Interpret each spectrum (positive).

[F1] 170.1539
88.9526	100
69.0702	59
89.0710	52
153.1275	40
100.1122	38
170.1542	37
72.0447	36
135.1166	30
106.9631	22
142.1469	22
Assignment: Likely formula C10H19NO ([M+H]+, ion C10H20NO+). Confidence 0.80. Eluted at 3.3 min.
Peak formulas, by exact mass: 69.0702: C5H9+ | 72.0447: C3H6NO+ (loss of C7H14) | 100.1122: C6H14N+ (loss of C4H6O) | 135.1166: C10H15+ (loss of H2O + NH3) | 153.1275: C10H17O+ (loss of NH3) | 170.1542: C10H20NO+ (precursor)

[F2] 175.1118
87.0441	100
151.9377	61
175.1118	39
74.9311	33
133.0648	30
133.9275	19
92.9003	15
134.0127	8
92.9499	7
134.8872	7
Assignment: Ion formula probably C12H15O+. A better scan would help confirm this. Some main peaks are unassigned, so the spectrum may be mixed. Eluted at 3.4 min.

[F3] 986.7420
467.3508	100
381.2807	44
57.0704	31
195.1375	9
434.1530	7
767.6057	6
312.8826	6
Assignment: Ion formula probably C62H100NO8+. Another ion of the same compound would help confirm this. Confidence 0.65. Eluted at 5.9 min.
Peak formulas, by exact mass: 57.0704: C4H9+ | 195.1375: C12H19O2+ | 381.2807: C26H37O2+ | 467.3508: C31H47O3+

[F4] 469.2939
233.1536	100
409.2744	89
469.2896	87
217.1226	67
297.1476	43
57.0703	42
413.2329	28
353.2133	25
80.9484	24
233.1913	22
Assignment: Mass differences fit C4H8 to 413.2329, C2H4O2 to 409.2744. Small ions: 57.0703 C4H9+. Formula: undetermined. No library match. Eluted at 5.3 min.

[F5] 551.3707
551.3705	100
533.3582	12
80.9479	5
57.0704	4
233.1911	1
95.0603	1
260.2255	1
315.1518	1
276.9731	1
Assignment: Likely formula C33H52O5 ([M+Na]+, ion C33H52NaO5+). Another ion of the same compound would help confirm this. Confidence 0.78. Eluted at 5.5 min.
Peak formulas, by exact mass: 57.0704: C4H9+ | 233.1911: C16H25O+ | 533.3582: C33H50NaO4+ (loss of H2O) | 551.3705: C33H52NaO5+ (precursor)

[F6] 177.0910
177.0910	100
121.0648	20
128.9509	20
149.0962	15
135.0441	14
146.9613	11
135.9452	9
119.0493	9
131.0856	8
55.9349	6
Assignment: Composition C11H13O2+; not identified further. A better scan would help confirm this. Eluted at 2.1 min.

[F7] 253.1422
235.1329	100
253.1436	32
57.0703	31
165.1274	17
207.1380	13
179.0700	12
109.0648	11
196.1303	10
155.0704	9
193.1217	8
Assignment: Likely formula C14H20O4 ([M+H]+, ion C14H21O4+). Confidence 0.89. Eluted at 4.4 min.
Peak formulas, by exact mass: 57.0703: C4H9+ | 109.0648: C7H9O+ | 155.0704: C8H11O3+ (loss of C6H10O) | 165.1274: C11H17O+ (loss of C3H4O3) | 179.0700: C10H11O3+ (loss of C4H10O) | 193.1217: C12H17O2+ (loss of C2H4O2) | 207.1380: C13H19O2+ (loss of CH2O2) | 235.1329: C14H19O3+ (loss of H2O) | 253.1436: C14H21O4+ (precursor)

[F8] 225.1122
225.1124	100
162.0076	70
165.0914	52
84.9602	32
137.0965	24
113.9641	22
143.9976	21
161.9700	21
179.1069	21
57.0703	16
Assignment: Ion formula probably C12H17O4+. Eluted at 3.3 min.

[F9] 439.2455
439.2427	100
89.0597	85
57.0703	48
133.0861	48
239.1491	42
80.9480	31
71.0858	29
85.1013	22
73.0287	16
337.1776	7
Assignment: Candidate ion formulas, none certain: C20H40O8P+ 0.56. Top candidate: [M+H]+ of C20H39O8P. Assuming C20H40O8P+: main product ions: 337.1776 C15H30O6P+, 133.0861 C6H13O3+, 89.0597 C4H9O2+, 85.1013 C6H13+, 73.0287 C3H5O2+, 71.0858 C5H11+, 57.0703 C4H9+. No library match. Eluted at 5.1 min.

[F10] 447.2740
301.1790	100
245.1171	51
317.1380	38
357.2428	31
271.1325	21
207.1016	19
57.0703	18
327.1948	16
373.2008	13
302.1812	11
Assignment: Ion formula probably C26H39O6+. Confidence 0.82. Eluted at 4.7 min.
Peak formulas, by exact mass: 57.0703: C4H9+ | 207.1016: C12H15O3+ | 245.1171: C15H17O3+ | 271.1325: C17H19O3+ | 301.1790: C19H25O3+ | 317.1380: C18H21O5+ | 327.1948: C21H27O3+ | 357.2428: C23H33O3+ (loss of C3H6O3) | 373.2008: C22H29O5+ (loss of C4H10O)

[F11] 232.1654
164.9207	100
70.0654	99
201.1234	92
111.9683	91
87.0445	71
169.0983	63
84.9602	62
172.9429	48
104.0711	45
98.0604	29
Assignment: Ion formula probably C10H22N3O3+. Another ion of the same compound would help confirm this. Eluted at 0.4 min.

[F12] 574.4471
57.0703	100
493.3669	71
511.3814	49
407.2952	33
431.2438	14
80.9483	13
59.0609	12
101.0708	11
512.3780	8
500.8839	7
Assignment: Small ions: 101.0708 C4H9N2O+, 59.0609 C2H7N2+, 57.0703 C4H9+. Formula: undetermined. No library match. Eluted at 5.5 min.

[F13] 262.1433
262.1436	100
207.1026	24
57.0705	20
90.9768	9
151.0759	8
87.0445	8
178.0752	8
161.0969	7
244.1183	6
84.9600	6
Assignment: Ion formula probably C15H20NO3+. Confidence 0.68. Eluted at 3.6 min.
Peak formulas, by exact mass: 57.0705: C4H9+ | 87.0445: C4H7O2+ | 151.0759: C9H11O2+ | 161.0969: C11H13O+ | 207.1026: C12H15O3+ (loss of C3H5N) | 262.1436: C15H20NO3+ (precursor)

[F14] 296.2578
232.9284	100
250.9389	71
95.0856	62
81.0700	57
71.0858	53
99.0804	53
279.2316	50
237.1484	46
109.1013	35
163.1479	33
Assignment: Ion formula probably C18H34NO2+. Confidence 0.78. Eluted at 3.1 min.
Peak formulas, by exact mass: 71.0858: C5H11+ | 81.0700: C6H9+ | 95.0856: C7H11+ | 99.0804: C6H11O+ | 109.1013: C8H13+ | 163.1479: C12H19+ | 279.2316: C18H31O2+ (loss of NH3)

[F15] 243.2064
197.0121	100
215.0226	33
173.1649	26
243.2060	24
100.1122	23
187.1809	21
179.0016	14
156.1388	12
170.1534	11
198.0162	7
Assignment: Ion formula probably C13H27N2O2+. Another ion of the same compound would help confirm this. Some main peaks are unassigned, so the spectrum may be mixed. Eluted at 2.2 min.

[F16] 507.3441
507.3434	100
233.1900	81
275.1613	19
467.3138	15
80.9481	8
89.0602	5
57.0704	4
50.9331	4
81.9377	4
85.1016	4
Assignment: Ion formula probably C31H48NaO4+. Another ion of the same compound would help confirm this. Confidence 0.72. Eluted at 5.8 min.
Peak formulas, by exact mass: 57.0704: C4H9+ | 85.1016: C6H13+ | 233.1900: C16H25O+ | 275.1613: C15H24NaO3+ | 507.3434: C31H48NaO4+ (precursor)

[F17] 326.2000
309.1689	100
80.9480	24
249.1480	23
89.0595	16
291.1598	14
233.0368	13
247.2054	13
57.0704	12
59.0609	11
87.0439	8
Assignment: Small ions: 89.0595 C4H9O2+, 87.0439 C4H7O2+, 59.0609 C2H7N2+, 57.0704 C4H9+. Formula: undetermined. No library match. Eluted at 4.3 min.

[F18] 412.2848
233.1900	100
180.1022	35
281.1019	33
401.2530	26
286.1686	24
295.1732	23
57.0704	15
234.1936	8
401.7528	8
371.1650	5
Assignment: Ion formula probably C26H38NO3+. Confidence 0.64. Eluted at 4.4 min.
Peak formulas, by exact mass: 57.0704: C4H9+ | 180.1022: C10H14NO2+ | 233.1900: C16H25O+

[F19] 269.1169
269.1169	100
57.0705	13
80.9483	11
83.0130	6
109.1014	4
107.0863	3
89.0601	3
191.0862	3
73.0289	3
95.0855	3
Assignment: Ion formula probably C17H17O3+. Confidence 0.69. Eluted at 3.2 min.
Peak formulas, by exact mass: 57.0705: C4H9+ | 73.0289: C3H5O2+ | 83.0130: C4H3O2+ | 95.0855: C7H11+ | 107.0863: C8H11+ | 191.0862: C15H11+ (loss of C2H6O3) | 269.1169: C17H17O3+ (precursor)

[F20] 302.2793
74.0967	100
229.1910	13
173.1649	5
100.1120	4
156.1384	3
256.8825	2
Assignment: Candidate ion formulas, none certain: C16H36N3O2+ 0.57. Top candidate: [M+H]+ of C16H35N3O2. Assuming C16H36N3O2+: fragment formulas: 229.1910 C12H25N2O2+, 173.1649 C9H21N2O+, 74.0967 C4H12N+. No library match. Eluted at 2.0 min.

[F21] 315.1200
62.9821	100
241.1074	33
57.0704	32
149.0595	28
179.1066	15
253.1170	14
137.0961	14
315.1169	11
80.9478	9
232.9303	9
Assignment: Small ions: 137.0961 C9H13O+, 57.0704 C4H9+. Formula: undetermined. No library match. Eluted at 3.3 min.

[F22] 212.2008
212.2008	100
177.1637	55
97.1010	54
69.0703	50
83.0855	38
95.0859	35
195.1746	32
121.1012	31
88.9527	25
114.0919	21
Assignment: A weak lead: FA 13:1 amide, C13H25NO, [M+H]+. Confidence 0.57. Eluted at 4.1 min.
Peak formulas, by exact mass: 69.0703: C5H9+ | 83.0855: C6H11+ | 95.0859: C7H11+ | 97.1010: C7H13+ | 114.0919: C6H12NO+ (loss of C7H14) | 177.1637: C13H21+ (loss of H2O + NH3) | 195.1746: C13H23O+ (loss of NH3) | 212.2008: C13H26NO+ (precursor)

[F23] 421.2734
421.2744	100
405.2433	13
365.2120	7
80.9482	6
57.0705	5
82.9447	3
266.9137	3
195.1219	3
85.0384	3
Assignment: Mass differences fit C4H8 to 365.2120. Small ions: 57.0705 C4H9+. Formula: undetermined. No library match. Eluted at 5.9 min.

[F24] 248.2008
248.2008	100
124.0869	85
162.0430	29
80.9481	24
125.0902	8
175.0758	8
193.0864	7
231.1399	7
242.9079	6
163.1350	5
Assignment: Formula: undetermined. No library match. Eluted at 3.2 min.

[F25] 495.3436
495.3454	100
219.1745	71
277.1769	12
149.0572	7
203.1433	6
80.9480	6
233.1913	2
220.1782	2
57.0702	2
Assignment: Ion formula probably C30H48NaO4+. Class: Benzene and substituted derivatives. Another ion of the same compound would help confirm this. Confidence 0.90. Eluted at 5.6 min.
Peak formulas, by exact mass: 149.0572: C7H10NaO2+ | 203.1433: C14H19O+ | 219.1745: C15H23O+ | 277.1769: C15H26NaO3+ | 495.3454: C30H48NaO4+ (precursor)

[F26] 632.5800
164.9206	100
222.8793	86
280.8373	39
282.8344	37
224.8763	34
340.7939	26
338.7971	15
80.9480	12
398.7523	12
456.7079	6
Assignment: Likely inorganic or metal-containing ion. Confidence 0.65. Eluted at 0.3 min.

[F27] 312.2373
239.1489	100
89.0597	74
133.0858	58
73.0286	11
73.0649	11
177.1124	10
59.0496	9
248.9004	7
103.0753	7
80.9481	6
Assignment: Ion formula probably C14H34NO6+. Confidence 0.51. Eluted at 2.4 min.
Peak formulas, by exact mass: 59.0496: C3H7O+ | 73.0286: C3H5O2+ | 73.0649: C4H9O+ | 89.0597: C4H9O2+ | 103.0753: C5H11O2+ | 133.0858: C6H13O3+ | 239.1489: C10H23O6+ (loss of C4H11N)

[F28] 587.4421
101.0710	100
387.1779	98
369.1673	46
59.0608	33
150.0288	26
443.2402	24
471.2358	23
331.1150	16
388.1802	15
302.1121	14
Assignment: Ion formula probably C35H59N2O5+. Some main peaks are unassigned, so the spectrum may be mixed. Eluted at 5.6 min.

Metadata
Source given for the study: environmental samples
Acquired on: Q Exactive
Preparation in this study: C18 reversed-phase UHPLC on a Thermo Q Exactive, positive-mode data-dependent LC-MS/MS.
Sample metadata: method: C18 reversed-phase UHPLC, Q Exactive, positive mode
Study: EMP 500 Metabolomics
MassIVE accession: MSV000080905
